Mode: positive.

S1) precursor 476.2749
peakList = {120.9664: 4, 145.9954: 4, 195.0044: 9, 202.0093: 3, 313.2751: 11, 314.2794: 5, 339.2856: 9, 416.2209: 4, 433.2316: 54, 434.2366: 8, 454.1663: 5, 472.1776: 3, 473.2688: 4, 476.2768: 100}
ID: Fragment formulas: 433.2316 C19H39NaO7P+, 313.2751 C19H37O3+. A weak lead: LPE 16:0, C21H44NO7P, [M+Na]+. Retention time: 5.9 min.

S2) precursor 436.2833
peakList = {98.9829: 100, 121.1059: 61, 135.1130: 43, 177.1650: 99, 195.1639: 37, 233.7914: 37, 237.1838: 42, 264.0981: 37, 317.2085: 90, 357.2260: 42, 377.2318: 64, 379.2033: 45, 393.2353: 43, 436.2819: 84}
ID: By mass alone: 135.1130 C5H15N2O2+. Retention time: 5.9 min.

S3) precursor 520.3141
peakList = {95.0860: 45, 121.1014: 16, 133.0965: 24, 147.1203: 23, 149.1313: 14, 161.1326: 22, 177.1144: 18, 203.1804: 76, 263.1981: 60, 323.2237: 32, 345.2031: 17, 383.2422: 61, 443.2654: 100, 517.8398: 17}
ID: Tentative composition C25H46NO10+. This scan alone may not settle the call. Retention time: 5.9 min.

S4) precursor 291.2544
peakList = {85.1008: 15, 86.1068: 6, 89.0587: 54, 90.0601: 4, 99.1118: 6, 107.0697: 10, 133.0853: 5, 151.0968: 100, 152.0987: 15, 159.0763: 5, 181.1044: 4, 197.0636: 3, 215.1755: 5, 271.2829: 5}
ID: Ion C16H35O4+, likely [M+H]+ of C16H34O4; structure open. This scan alone may not settle the call. Retention time: 6.0 min.
Possible structures for C16H34O4 [M+H]+ (probability): 0.31 2-[2-(2-decoxyethoxy)ethoxy]ethanol, CCCCCCCCCCOCCOCCOCCO | 0.69 not listed

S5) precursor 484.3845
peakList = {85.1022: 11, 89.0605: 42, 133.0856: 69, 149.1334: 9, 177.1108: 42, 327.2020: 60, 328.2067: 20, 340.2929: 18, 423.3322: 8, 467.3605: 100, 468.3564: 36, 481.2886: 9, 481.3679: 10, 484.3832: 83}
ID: Tentative composition C24H54NO8+. This scan alone may not settle the call. Retention time: 6.0 min.

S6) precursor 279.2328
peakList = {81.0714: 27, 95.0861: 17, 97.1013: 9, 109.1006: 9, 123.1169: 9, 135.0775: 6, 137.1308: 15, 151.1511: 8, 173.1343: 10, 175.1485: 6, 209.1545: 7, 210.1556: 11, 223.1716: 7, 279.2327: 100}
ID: Composition C18H31O2+; not identified further. Retention time: 6.0 min.

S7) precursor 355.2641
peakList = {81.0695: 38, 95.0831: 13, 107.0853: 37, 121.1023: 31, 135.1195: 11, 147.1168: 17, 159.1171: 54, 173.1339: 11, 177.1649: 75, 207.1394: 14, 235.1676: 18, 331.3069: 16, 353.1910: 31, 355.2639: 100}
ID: Composition C24H35O2+; not identified further. This scan alone may not settle the call. Retention time: 6.0 min.

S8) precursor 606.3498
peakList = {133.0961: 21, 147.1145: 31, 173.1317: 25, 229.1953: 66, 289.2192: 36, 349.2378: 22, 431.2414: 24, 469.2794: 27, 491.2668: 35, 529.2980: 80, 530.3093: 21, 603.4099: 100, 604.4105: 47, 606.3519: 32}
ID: Tentative composition C29H52NO12+. This scan alone may not settle the call. Retention time: 6.0 min.

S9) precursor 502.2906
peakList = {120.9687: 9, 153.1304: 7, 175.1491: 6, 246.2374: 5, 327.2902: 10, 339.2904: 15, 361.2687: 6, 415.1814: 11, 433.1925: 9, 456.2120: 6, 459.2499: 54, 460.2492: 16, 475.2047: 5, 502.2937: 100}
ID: Fragment formulas: 459.2499 C21H41NaO7P+, 339.2904 C21H39O3+, 327.2902 C20H39O3+. Likely the lipid LPE 18:1 (C23H46NO7P, [M+Na]+). Retention time: 6.1 min.

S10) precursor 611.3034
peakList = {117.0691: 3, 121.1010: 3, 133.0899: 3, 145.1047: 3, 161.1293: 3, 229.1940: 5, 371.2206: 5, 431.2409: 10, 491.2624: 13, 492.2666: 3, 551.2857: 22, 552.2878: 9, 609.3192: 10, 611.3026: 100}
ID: Losses from the precursor: C6H12O6 to 431.2409. Tentative composition C29H48NaO12+. This scan alone may not settle the call. Retention time: 6.1 min.

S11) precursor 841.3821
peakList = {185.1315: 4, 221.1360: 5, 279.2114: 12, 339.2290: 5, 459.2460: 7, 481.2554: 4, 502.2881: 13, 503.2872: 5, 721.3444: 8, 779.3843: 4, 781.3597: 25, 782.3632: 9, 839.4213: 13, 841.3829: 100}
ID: Losses from the precursor: C2H4O2 to 781.3597. Tentative composition C39H62NaO18+. This ion alone may not settle the call. Retention time: 6.1 min.

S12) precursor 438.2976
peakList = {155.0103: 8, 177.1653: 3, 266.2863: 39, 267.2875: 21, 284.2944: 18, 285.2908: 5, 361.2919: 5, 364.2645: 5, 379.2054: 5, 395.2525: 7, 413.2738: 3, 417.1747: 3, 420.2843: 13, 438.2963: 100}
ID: Peaks explained: 284.2944 C18H38NO+, 155.0103 C3H8O5P+. Composition C21H45NO6P+; not identified further. Retention time: 6.1 min.

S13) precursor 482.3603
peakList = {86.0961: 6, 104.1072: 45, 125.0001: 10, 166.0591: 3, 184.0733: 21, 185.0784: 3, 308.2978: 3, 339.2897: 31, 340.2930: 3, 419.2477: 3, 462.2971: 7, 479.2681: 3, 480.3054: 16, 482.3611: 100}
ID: Fragments: 339.2897 C21H39O3+, 184.0733 C5H15NO4P+, 104.1072 C5H14NO+. Likely the lipid LPC O-16:0 (C24H52NO6P, [M+H]+). Retention time: 6.1 min.

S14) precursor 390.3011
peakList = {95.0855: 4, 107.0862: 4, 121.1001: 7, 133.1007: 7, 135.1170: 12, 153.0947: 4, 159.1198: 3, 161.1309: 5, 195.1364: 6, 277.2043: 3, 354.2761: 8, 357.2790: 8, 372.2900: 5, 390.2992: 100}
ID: Losses from the precursor: H2O to 372.2900. Fragment formulas: 372.2900 C24H38NO2+, 135.1170 C10H15+, 107.0862 C8H11+, 95.0855 C7H11+. Composition C24H40NO3+; not identified further. Retention time: 6.1 min.

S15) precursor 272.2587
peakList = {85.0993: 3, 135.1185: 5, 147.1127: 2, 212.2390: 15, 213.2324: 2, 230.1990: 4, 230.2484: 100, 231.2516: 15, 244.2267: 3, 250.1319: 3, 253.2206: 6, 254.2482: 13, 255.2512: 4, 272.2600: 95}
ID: Losses from the precursor: H2O to 254.2482, C2H2O to 230.2484. Composition C16H34NO2+; not identified further. This scan alone may not settle the call. Retention time: 6.1 min.

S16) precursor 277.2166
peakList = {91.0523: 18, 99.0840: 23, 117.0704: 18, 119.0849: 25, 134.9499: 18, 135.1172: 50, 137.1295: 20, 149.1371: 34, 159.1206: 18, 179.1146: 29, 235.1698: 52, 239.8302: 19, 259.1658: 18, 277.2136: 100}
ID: Losses from the precursor: C3H6 to 235.1698. By mass alone: 135.1172 C10H15+, 117.0704 C9H9+. Retention time: 6.2 min.

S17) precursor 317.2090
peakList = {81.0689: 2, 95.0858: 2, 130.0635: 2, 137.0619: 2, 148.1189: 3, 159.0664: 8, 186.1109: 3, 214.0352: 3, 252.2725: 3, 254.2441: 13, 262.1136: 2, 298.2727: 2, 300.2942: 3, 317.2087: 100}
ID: Composition C18H30NaO3+; not identified further. This ion alone may not settle the call. Retention time: 6.2 min.

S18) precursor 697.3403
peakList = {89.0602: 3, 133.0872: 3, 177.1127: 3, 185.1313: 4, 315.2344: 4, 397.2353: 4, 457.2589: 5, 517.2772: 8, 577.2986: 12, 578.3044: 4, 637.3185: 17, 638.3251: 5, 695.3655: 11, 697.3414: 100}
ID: Losses from the precursor: C2H4O2 to 637.3185, C6H12O6 to 517.2772. Tentative composition C33H54NaO14+. This scan alone may not settle the call. Retention time: 6.2 min.

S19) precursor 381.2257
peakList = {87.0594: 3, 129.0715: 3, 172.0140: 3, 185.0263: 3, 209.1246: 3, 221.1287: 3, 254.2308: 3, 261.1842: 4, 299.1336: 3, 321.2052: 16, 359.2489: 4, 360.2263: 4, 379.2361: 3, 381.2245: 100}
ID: Losses from the precursor: C2H4O2 to 321.2052. Tentative composition C19H34NaO6+. This scan alone may not settle the call. Retention time: 6.2 min.

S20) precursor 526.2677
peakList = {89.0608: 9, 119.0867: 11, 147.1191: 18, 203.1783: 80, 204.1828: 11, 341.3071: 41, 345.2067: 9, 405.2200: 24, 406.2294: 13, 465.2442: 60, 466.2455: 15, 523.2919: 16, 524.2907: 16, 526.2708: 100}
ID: Tentative composition C27H36N5O6+. The call may need more than this one scan. Retention time: 6.2 min.

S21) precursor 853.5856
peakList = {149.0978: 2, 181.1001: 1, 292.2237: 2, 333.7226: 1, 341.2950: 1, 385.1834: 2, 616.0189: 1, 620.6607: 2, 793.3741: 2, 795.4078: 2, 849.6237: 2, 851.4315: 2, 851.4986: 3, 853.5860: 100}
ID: Tentative composition C42H86NaO15+. This ion alone may not settle the call. Retention time: 6.2 min.

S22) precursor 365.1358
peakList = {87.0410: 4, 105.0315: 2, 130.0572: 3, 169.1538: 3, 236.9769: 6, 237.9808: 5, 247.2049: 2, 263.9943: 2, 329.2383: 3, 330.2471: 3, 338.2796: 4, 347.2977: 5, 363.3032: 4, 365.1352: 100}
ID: Tentative composition C20H22NaO5+. This scan alone may not settle the call. Retention time: 6.2 min.

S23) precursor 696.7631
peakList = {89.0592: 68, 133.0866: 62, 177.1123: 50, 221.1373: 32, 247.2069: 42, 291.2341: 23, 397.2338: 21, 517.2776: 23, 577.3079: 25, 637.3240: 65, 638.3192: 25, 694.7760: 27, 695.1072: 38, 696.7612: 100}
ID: By mass alone: 89.0592 C4H9O2+. Commonly read as 89.0592 (polyethylene glycol unit), though other structures fit. Retention time: 6.2 min.

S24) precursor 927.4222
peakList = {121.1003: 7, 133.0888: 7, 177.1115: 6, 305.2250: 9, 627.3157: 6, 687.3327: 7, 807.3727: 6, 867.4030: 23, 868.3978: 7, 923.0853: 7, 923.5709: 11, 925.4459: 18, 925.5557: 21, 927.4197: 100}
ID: Losses from the precursor: C2H4O2 to 867.4030. Tentative composition C43H68NaO20+. This scan alone may not settle the call. Retention time: 6.2 min.

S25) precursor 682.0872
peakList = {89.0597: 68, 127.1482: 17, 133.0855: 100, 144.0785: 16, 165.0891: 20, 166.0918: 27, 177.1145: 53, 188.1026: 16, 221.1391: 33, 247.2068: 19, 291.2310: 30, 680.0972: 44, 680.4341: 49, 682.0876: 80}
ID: By mass alone: 127.1482 C9H19+, 89.0597 C4H9O2+. Commonly read as 89.0597 (polyethylene glycol unit), though other structures fit. Retention time: 6.2 min.

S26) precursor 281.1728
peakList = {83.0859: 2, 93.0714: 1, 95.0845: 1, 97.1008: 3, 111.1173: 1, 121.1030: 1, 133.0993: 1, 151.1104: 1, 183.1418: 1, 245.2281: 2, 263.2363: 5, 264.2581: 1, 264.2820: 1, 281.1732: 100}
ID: Composition C14H26NaO4+; not identified further. This ion alone may not settle the call. Retention time: 6.2 min.

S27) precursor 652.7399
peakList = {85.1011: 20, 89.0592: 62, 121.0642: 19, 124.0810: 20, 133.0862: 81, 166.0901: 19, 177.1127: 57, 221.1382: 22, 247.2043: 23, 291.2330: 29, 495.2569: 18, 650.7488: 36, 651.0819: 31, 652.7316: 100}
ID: By mass alone: 89.0592 C4H9O2+, 85.1011 C6H13+. Commonly read as 89.0592 (polyethylene glycol unit), though other structures fit. Retention time: 6.2 min.

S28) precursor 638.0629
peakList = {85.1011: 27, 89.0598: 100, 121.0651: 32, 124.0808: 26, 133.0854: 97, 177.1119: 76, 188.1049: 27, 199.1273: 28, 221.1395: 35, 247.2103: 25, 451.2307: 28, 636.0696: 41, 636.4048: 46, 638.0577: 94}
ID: By mass alone: 121.0651 C8H9O+, 89.0598 C4H9O2+, 85.1011 C6H13+. Commonly read as 89.0598 (polyethylene glycol unit), though other structures fit. Retention time: 6.2 min.

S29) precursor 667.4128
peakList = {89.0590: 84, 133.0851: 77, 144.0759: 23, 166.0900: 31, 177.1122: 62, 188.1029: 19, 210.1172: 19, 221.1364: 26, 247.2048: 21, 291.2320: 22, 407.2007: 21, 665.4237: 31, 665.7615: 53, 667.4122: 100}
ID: No confident match or formula. Retention time: 6.2 min.

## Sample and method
Organism: Homo sapiens
Mass spectrometer: maXis impact HD
Preparation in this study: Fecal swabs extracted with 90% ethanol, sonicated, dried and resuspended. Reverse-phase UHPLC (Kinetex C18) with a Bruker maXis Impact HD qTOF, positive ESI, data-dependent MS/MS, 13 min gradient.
Run details: material: stool (fecal swab); method: reverse-phase C18 LC-MS, maXis Impact HD qTOF; extract: 90% ethanol-water
Project: American Gut Phase 1 - Metabolomics
Repository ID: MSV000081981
